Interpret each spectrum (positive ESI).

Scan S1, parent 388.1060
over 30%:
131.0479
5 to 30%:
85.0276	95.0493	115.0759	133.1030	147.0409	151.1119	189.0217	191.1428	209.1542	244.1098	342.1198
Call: Formula candidates: C16H22NO8S+ (score 0.38, explains 92%). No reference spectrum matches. It comes off at 196 s.

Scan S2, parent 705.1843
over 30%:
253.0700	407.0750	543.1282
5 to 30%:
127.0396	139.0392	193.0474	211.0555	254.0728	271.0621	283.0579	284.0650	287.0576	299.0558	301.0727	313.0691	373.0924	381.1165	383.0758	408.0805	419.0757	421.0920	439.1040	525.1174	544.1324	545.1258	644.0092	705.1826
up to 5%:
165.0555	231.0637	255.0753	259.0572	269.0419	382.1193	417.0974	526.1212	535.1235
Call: Likely formula C36H32O15 ([M+H]+, ion C36H33O15+). Estimated probability 0.74. It comes off at 207 s.
Assigned peaks: 127.0396: C6H7O3+; 139.0392: C7H7O3+; 165.0555: C9H9O3+; 193.0474: C10H9O4+; 253.0700: C12H13O6+; 259.0572: C14H11O5+; 271.0621: C8H15O10+; 283.0579: C16H11O5+; 287.0576: C8H15O11+; 299.0558: C16H11O6+; 301.0727: C9H17O11+; 313.0691: C17H13O6+; 381.1165: C18H21O9+; 383.0758: C20H15O8+; 407.0750: C22H15O8+; 419.0757: C23H15O8+; 525.1174: C30H21O9+; 543.1282: C30H23O10+; 705.1826: C36H33O15+ (precursor)

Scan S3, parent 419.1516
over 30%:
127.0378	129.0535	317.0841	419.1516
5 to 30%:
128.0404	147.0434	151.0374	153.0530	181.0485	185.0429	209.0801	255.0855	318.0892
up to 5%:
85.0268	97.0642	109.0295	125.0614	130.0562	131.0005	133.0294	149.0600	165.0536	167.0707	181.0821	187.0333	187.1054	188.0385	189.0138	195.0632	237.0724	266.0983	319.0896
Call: Likely formula C16H28O11 ([M+Na]+, ion C16H28NaO11+). A better scan would help confirm this. Estimated probability 0.81. It comes off at 197 s.
Assigned peaks: 127.0378: C6H7O3+; 129.0535: C6H9O3+; 147.0434: C9H7O2+; 167.0707: C9H11O3+; 181.0485: C9H9O4+; 209.0801: C11H13O4+; 419.1516: C16H28NaO11+ (precursor)

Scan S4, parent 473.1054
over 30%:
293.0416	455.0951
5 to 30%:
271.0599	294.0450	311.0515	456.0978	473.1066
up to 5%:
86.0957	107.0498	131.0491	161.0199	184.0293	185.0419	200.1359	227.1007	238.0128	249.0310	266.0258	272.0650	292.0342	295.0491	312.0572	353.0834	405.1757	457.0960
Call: Likely formula C21H22O11 ([M+Na]+, ion C21H22NaO11+). Estimated probability 0.83. It comes off at 210 s.
Assigned peaks: 271.0599: C15H11O5+; 293.0416: C15H10NaO5+; 311.0515: C15H12NaO6+; 455.0951: C21H20NaO10+ loss of H2O; 473.1066: C21H22NaO11+ (precursor)

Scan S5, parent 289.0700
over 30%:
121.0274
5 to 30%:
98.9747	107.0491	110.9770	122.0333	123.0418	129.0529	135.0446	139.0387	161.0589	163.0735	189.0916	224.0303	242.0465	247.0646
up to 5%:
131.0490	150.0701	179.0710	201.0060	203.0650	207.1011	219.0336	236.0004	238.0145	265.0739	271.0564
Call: Likely formula C15H12O6 ([M+H]+, ion C15H13O6+). Estimated probability 0.81. It comes off at 220 s.
Assigned peaks: 107.0491: C7H7O+; 121.0274: C7H5O2+; 131.0490: C9H7O+; 135.0446: C8H7O2+; 139.0387: C7H7O3+; 161.0589: C10H9O2+; 189.0916: C12H13O2+ loss of C3O4; 271.0564: C15H11O5+ loss of H2O

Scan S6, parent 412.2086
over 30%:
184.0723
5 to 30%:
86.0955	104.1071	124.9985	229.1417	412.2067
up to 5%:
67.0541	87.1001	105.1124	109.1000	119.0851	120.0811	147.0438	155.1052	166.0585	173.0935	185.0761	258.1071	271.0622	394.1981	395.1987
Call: Tentatively the lipid LPC 9:1;O (C17H34NO8P, [M+H]+). Estimated probability 0.51. It comes off at 227 s.
Assigned peaks: 86.0955: C5H12N+; 104.1071: C5H14NO+; 124.9985: C2H6O4P+; 184.0723: C5H15NO4P+; 229.1417: C12H21O4+; 394.1981: C17H33NO7P+ loss of H2O; 412.2067: C17H35NO8P+ (precursor)

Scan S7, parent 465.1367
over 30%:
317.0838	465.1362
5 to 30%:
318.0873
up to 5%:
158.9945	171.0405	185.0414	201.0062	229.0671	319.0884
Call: Likely formula C20H26O11 ([M+Na]+, ion C20H26NaO11+). Likely class: Cinnamic acids and derivatives. Estimated probability 0.99. It comes off at 236 s.
Ranked candidates for C20H26O11 [M+Na]+: O=C(C=Cc1ccccc1)OC1OC(COC2OCC(O)C(O)C2O)C(O)C(O)C1O 0.07; O=C(C=Cc1ccccc1)OC1OC(COC2OCC(O)(CO)C2O)C(O)C(O)C1O (in silico) 0.04; not listed 0.89

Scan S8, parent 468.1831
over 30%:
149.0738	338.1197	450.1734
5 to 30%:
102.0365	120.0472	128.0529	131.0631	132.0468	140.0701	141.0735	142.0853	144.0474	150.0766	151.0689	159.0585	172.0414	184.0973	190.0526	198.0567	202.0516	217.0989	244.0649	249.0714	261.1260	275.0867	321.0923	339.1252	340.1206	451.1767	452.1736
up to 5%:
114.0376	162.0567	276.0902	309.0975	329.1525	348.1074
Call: Likely formula C18H33N3O7S2 ([M+H]+, ion C18H34N3O7S2+). Likely class: Carboxylic acids and derivatives. Estimated probability 0.75. It comes off at 203 s.
Assigned peaks: 102.0365: C4H8NS+; 114.0376: C5H8NS+; 120.0472: C4H10NOS+; 128.0529: C6H10NS+; 131.0631: C5H11N2S+; 132.0468: C5H10NOS+; 140.0701: C7H10NO2+; 142.0853: C7H12NO2+; 144.0474: C6H10NOS+; 149.0738: C5H13N2OS+; 159.0585: C6H11N2OS+; 172.0414: C7H10NO2S+; 184.0973: C9H14NO3+; 190.0526: C7H12NO3S+; 198.0567: C9H12NO2S+; 202.0516: C8H12NO3S+; 261.1260: C11H21N2O3S+; 321.0923: C12H21N2O4S2+; 348.1074: C14H22NO7S+; 450.1734: C18H32N3O6S2+ loss of H2O

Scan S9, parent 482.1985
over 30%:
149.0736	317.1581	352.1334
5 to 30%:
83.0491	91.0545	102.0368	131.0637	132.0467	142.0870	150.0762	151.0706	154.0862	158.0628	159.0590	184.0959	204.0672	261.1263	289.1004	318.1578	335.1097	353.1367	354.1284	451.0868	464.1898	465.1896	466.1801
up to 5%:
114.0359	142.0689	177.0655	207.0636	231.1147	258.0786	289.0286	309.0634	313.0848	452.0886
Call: Likely formula C19H35N3O7S2 ([M+H]+, ion C19H36N3O7S2+). Estimated probability 0.83. It comes off at 213 s.
Assigned peaks: 83.0491: C5H7O+; 91.0545: C7H7+; 102.0368: C4H8NS+; 131.0637: C5H11N2S+; 132.0467: C5H10NOS+; 142.0870: C7H12NO2+; 149.0736: C5H13N2OS+; 151.0706: C4H11N2O4+; 154.0862: C8H12NO2+; 158.0628: C7H12NOS+; 159.0590: C6H11N2OS+; 184.0959: C9H14NO3+; 204.0672: C8H14NO3S+; 464.1898: C19H34N3O6S2+ loss of H2O

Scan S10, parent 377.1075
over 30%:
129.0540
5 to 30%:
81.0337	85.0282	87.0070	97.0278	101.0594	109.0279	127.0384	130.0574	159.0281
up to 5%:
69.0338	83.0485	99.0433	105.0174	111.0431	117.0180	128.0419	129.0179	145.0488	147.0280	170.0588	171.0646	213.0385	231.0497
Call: [M+H]+ of C15H20O11; a weak lead is Furaneol 4-(6-malonylglucoside), CC1=C(OC2OC(COC(=O)CC(=O)O)C(O)C(O)C2O)C(=O)C(C)O1 or something close to it. Estimated probability 0.54. It comes off at 200 s.
Assigned peaks: 81.0337: C5H5O+; 85.0282: C4H5O2+; 87.0070: C3H3O3+; 97.0278: C5H5O2+; 101.0594: C5H9O2+; 109.0279: C6H5O2+; 127.0384: C6H7O3+; 129.0179: C5H5O4+; 129.0540: C6H9O3+; 145.0488: C6H9O4+; 159.0281: C6H7O5+
Ranked candidates for C15H20O11 [M+H]+: Furaneol 4-(6-malonylglucoside), CC1=C(OC2OC(COC(=O)CC(=O)O)C(O)C(O)C2O)C(=O)C(C)O1 0.54; CC1=C(OC2OC(COC(=O)CC(=O)O)C(O)C(O)C2O)OC(C)C1=O 0.05; not listed 0.41

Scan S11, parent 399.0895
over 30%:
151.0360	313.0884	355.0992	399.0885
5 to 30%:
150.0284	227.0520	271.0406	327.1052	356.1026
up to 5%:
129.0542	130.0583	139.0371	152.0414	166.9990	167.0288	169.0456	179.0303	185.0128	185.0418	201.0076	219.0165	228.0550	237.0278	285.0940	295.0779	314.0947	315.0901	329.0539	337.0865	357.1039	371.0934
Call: [M+Na]+ of C15H20O11; a weak lead is Furaneol 4-(6-malonylglucoside), CC1=C(OC2OC(COC(=O)CC(=O)O)C(O)C(O)C2O)C(=O)C(C)O1 or something close to it. Estimated probability 0.56. It comes off at 200 s.
Assigned peaks: 151.0360: C6H8NaO3+; 185.0418: C6H10NaO5+; 271.0406: C9H12NaO8+; 313.0884: C12H18NaO8+ loss of C3H2O3; 355.0992: C14H20NaO9+ loss of CO2; 399.0885: C15H20NaO11+ (precursor)
Ranked candidates for C15H20O11 [M+Na]+: Furaneol 4-(6-malonylglucoside), CC1=C(OC2OC(COC(=O)CC(=O)O)C(O)C(O)C2O)C(=O)C(C)O1 0.56; CC1=C(OC2OC(COC(=O)CC(=O)O)C(O)C(O)C2O)OC(C)C1=O 0.09; not listed 0.35

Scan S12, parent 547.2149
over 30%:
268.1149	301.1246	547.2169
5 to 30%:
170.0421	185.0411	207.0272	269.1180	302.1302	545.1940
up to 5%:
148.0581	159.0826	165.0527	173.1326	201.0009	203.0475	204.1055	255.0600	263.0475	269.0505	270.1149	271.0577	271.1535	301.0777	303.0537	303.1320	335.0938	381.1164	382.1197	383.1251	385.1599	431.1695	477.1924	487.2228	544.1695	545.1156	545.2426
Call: Best ion formula, uncertain: C26H36NaO11+. Estimated probability 0.52. It comes off at 233 s.
Assigned peaks: 185.0411: C6H10NaO5+; 385.1599: C20H26NaO6+; 547.2169: C26H36NaO11+ (precursor)

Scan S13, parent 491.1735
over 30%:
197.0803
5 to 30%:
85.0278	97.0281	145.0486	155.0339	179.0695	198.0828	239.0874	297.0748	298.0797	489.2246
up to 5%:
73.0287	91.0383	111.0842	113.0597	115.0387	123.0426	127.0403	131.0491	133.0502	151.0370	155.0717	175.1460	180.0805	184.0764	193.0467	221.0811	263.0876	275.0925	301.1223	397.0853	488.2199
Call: Formula: undetermined. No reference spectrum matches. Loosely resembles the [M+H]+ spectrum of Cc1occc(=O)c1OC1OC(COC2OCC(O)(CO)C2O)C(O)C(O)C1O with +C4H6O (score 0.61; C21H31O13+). It comes off at 239 s.

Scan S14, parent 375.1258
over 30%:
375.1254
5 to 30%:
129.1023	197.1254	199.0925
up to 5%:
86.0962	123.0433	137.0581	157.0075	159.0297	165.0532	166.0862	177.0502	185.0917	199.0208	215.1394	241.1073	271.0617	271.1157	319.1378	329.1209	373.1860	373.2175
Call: Mass differences fit C6H8O6 to 199.0925. Fragments with one fitting formula: 86.0962 C5H12N+. Formula: undetermined. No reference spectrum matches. It comes off at 208 s.

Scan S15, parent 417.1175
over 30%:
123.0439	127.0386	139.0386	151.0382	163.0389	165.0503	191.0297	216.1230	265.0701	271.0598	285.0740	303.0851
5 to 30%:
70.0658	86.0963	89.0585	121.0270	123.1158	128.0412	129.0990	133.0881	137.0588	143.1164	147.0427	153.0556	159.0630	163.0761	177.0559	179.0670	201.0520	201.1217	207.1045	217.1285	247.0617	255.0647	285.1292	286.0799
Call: Mass differences fit C5H8O4 to 285.0740, C6H10O4 to 271.0598, C6H10O5 to 255.0647. Fragments with one fitting formula: 89.0585 C4H9O2+, 86.0963 C5H12N+, 70.0658 C4H8N+. Formula: undetermined. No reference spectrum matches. It comes off at 222 s.

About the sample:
Source given for the study: food metagenome
MS platform: maXis
Preparation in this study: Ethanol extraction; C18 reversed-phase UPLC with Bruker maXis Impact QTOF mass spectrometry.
Material: food
Extract: ethanol
Method: C18 RP-UPLC, Bruker maXis Impact QTOF
Dataset: ONR - Human Diet - QTOF
